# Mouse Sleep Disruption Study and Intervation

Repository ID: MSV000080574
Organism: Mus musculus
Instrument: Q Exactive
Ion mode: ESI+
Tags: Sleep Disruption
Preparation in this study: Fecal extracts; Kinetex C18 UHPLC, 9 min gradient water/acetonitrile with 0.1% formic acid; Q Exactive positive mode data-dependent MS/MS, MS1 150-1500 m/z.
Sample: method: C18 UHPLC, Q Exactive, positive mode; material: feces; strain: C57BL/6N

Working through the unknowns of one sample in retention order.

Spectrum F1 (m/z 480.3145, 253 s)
INTENSE [> 33 %]: [75.026 [C3H7S+] 317.178 [C16H29O4S+ (C11H17N lost)] 335.189 [C19H29NO2S+•]]
MODERATE [8–33 %]: [81.070 [C6H9+] 92.053 [C3H10NS+] 93.070 [C7H9+] 95.085 [C7H11+] 107.085 [C8H11+] 109.101 [C8H13+] 118.086 [C5H12NO2+] 119.085 [C9H11+] 121.101 135.080 [C9H11O+] 145.101 [C11H13+] 147.116 [C11H15+] 149.096 [C10H13O+] 157.101 [C12H13+] 159.117 [C12H15+] 175.111 [C12H15O+] 191.106 [C12H15O2+] 203.052 [C12H11OS+] 269.190 [C19H25O+] 331.080 335.235 [C24H31O+ (C3H15NO3S lost)] 353.200 [C19H31NO3S+•] 444.295 [C27H42NO2S+ (2 H2O lost)] 462.302 [C27H44NO3S+ (H2O lost)] 480.310 [C27H46NO4S+ (precursor)]]
Annotation: Likely formula C27H45NO4S ([M+H]+, ion C27H46NO4S+). Likely class: Steroids and steroid derivatives. This scan alone may not settle the call. Confidence 0.86.
Chance of each structure for C27H45NO4S [M+H]+: CSCCNC(=O)CCC(C)C1CCC2C3C(O)CC4CC(O)CCC4(C)C3CC(=O)C12C (in silico), p=18%; other, p=82%

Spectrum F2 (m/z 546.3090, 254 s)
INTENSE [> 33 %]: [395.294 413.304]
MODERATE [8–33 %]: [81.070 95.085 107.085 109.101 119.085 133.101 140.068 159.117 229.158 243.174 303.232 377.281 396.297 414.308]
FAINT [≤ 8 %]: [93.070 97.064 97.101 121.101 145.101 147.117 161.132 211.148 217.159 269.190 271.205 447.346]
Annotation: Ion formula probably C27H48NO8S+.

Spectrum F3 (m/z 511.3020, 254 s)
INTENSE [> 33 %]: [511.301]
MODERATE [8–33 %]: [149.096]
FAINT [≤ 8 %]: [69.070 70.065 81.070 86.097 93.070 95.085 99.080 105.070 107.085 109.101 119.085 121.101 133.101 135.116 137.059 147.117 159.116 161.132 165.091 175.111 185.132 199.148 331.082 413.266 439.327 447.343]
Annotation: Low-mass fragments fit 161.132 C12H17+, 159.116 C12H15+, 149.096 C10H13O+, 147.117 C11H15+, 135.116 C10H15+, 133.101 C10H13+, 119.085 C9H11+, 109.101 C8H13+, 107.085 C8H11+, 105.070 C8H9+, 95.085 C7H11+, 93.070 C7H9+, 86.097 C5H12N+, 81.070 C6H9+, 70.065 C4H8N+, 69.070 C5H9+. Often a marker: 70.065 (proline immonium); isomers are possible. No formula scored well. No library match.

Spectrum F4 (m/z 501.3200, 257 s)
INTENSE [> 33 %]: [140.068 501.318 [C30H45O6+ (precursor)]]
MODERATE [8–33 %]: [81.070 [C6H9+] 93.070 [C7H9+] 95.085 [C7H11+] 105.070 [C8H9+] 107.085 [C8H11+] 109.101 [C8H13+] 119.085 [C9H11+] 121.101 133.101 [C10H13+] 135.117 [C10H15+] 145.101 [C11H13+] 147.117 [C11H15+] 149.096 [C10H13O+] 157.101 [C12H13+] 159.117 [C12H15+] 161.132 [C12H17+] 171.117 [C13H15+] 173.132 [C13H17+] 175.148 [C13H19+] 177.164 [C13H21+] 185.132 [C14H17+] 187.148 [C14H19+] 199.147 [C15H19+] 483.311 [C30H43O5+ (H2O lost)]]
FAINT [≤ 8 %]: [233.153 [C15H21O2+] 237.148 [C14H21O3+]]
Annotation: The ion is C30H45O6+. Confidence 1.00.

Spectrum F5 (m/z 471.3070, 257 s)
INTENSE [> 33 %]: [81.070 [C6H9+] 93.070 [C7H9+] 95.085 [C7H11+] 105.070 [C8H9+] 107.085 [C8H11+] 109.101 [C8H13+] 119.085 [C9H11+] 121.101 133.101 [C10H13+] 135.116 [C10H15+] 140.068 145.101 [C11H13+] 147.117 [C11H15+] 149.133 [C11H17+] 157.101 [C12H13+] 159.117 [C12H15+] 161.132 [C12H17+] 163.148 [C12H19+] 173.132 [C13H17+] 175.148 [C13H19+] 187.148 [C14H19+] 189.164 [C14H21+] 191.143 [C13H19O+] 199.148 [C15H19+] 201.164 [C15H21+] 407.293 [C28H39O2+ (CH2O2 + H2O lost)] 429.261 [C26H37O5+ (C3H6 lost)] 431.276]
Annotation: Likely formula C29H42O5 ([M+H]+, ion C29H43O5+). Confidence 0.81.

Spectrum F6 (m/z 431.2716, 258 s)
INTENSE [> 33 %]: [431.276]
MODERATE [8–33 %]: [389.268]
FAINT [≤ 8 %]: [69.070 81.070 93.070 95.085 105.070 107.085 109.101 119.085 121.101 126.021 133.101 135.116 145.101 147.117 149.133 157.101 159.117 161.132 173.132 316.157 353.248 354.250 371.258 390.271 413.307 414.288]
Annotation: Low-mass fragments fit 173.132 C13H17+, 161.132 C12H17+, 159.117 C12H15+, 157.101 C12H13+, 149.133 C11H17+, 147.117 C11H15+, 145.101 C11H13+, 135.116 C10H15+, 133.101 C10H13+, 119.085 C9H11+, 109.101 C8H13+, 107.085 C8H11+, 105.070 C8H9+, 95.085 C7H11+, 93.070 C7H9+, 81.070 C6H9+, 69.070 C5H9+. No formula scored well. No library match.

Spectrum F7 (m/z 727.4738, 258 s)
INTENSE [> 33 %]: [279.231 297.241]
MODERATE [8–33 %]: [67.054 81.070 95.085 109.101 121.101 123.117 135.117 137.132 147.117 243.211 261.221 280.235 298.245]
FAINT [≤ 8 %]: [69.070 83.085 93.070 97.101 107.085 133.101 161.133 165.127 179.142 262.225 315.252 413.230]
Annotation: Low-mass fragments fit 161.133 C12H17+, 147.117 C11H15+, 137.132 C10H17+, 135.117 C10H15+, 123.117 C9H15+, 109.101 C8H13+, 107.085 C8H11+, 97.101 C7H13+, 95.085 C7H11+, 93.070 C7H9+, 81.070 C6H9+, 67.054 C5H7+. Tentative formulas, best first: C43H67O9+ 0.08. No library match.

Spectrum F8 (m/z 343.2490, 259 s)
INTENSE [> 33 %]: [72.081 240.232 275.200 [C18H27O2+ (CH8O3 lost)] 293.210 [C18H29O3+ (CH6O2 lost)] 308.294 325.320]
MODERATE [8–33 %]: [67.055 [C5H7+] 69.070 [C5H9+] 81.070 [C6H9+] 93.070 [C7H9+] 95.085 [C7H11+] 105.033 [C7H5O+] 107.086 [C8H11+] 109.101 [C8H13+] 121.101 123.116 [C9H15+] 133.101 [C10H13+] 135.116 [C10H15+] 147.117 [C11H15+ (C8H20O5 lost)] 153.091 [C9H13O2+ (C10H22O3 lost)] 163.075 [C10H11O2+ (C9H24O3 lost)] 167.106 [C10H15O2+ (C9H20O3 lost)] 241.236 257.189 [C18H25O+ (CH10O4 lost)] 265.215 [C17H29O2+ (C2H6O3 lost)] 294.213 309.296 326.327]
Annotation: Likely formula C19H34O5 ([M+H]+, ion C19H35O5+). Confidence 0.84.
